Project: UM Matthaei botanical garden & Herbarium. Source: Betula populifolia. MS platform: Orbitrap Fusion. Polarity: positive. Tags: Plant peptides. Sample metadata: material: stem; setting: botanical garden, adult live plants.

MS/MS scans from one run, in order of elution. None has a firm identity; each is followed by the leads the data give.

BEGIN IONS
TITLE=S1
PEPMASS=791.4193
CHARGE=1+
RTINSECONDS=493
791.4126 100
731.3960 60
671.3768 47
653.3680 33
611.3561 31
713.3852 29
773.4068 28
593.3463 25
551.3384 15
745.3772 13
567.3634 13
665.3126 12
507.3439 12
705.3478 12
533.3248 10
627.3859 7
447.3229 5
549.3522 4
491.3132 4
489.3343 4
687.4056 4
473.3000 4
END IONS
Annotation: Mass differences fit H2O to 773.4068, C2H6O to 745.3772, C6H12O6 to 611.3561.

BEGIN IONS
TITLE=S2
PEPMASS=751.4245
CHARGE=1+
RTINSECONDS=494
751.4219 100 C38H64NaO13+ (precursor)
691.4022 43 C36H60NaO11+ (loss of C2H4O2)
631.3813 27 C34H56NaO9+
571.3598 12 C32H52NaO7+
613.3702 12 C34H54NaO8+
673.3912 8 C36H58NaO10+ (loss of C2H6O3)
553.3489 8 C32H50NaO6+
733.4108 8 C38H62NaO12+ (loss of H2O)
283.0789 8 C11H16NaO7+
527.3694 4 C31H52NaO5+
677.3557 3
223.0570 3 C9H12NaO5+
449.3385 3 C29H46NaO2+
491.3383 3 C29H47O6+
509.3593 3 C31H50NaO4+
511.3356 3
391.2729 3
670.3858 2
746.2918 2
647.4124 2 C35H60NaO9+
331.2540 2
663.3401 2
END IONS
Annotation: Ion C38H64NaO13+, likely [M+Na]+ of C38H64O13; structure open.

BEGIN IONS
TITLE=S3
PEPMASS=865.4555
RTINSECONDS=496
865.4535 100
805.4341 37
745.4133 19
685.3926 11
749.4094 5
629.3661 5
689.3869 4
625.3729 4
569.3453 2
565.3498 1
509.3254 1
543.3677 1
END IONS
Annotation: Mass differences fit C2H4O2 to 805.4341, C6H12O6 to 685.3926.

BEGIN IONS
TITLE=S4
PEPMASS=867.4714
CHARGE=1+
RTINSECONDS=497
867.4706 100 C43H72NaO16+ (precursor)
807.4507 48 C41H68NaO14+ (loss of C2H4O2)
747.4294 47
687.4083 31 C37H60NaO10+
627.3882 15 C35H56NaO8+
567.3644 3 C33H52NaO6+
527.3749 2
846.9871 1
121.1011 1
764.2822 1
81.0703 1
587.3882 1
END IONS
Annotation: Best ion formula, uncertain: C43H72NaO16+.

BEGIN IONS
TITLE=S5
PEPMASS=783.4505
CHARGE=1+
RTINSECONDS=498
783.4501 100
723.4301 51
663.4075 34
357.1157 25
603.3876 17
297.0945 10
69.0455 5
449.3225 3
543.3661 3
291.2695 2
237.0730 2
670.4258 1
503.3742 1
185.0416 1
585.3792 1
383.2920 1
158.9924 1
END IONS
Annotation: Mass differences fit C2H4O2 to 723.4301, C6H12O6 to 603.3876. By mass alone: 69.0455 C3H5N2+.

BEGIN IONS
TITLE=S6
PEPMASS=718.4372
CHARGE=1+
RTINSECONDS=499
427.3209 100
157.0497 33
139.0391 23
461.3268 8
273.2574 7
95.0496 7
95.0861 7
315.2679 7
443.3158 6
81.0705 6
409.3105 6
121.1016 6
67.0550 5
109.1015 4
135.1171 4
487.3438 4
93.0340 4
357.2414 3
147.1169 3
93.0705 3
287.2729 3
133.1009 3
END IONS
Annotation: By mass alone: 139.0391 C7H7O3+, 121.1016 C9H13+, 95.0861 C7H11+, 95.0496 C6H7O+, 81.0705 C6H9+.

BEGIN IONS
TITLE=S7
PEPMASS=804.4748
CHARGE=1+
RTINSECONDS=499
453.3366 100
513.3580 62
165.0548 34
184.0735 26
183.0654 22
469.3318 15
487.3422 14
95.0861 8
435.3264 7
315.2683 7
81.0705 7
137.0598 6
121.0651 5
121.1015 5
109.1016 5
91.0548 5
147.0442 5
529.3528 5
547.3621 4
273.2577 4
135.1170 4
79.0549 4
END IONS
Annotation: By mass alone: 121.1015 C9H13+, 121.0651 C8H9O+, 109.1016 C8H13+, 95.0861 C7H11+, 81.0705 C6H9+.

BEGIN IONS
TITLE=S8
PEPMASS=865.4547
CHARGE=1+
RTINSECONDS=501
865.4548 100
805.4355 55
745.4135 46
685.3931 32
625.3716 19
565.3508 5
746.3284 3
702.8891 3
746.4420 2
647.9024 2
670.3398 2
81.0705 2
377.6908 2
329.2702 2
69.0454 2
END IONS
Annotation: Mass differences fit C2H4O2 to 805.4355, C6H12O6 to 685.3931.
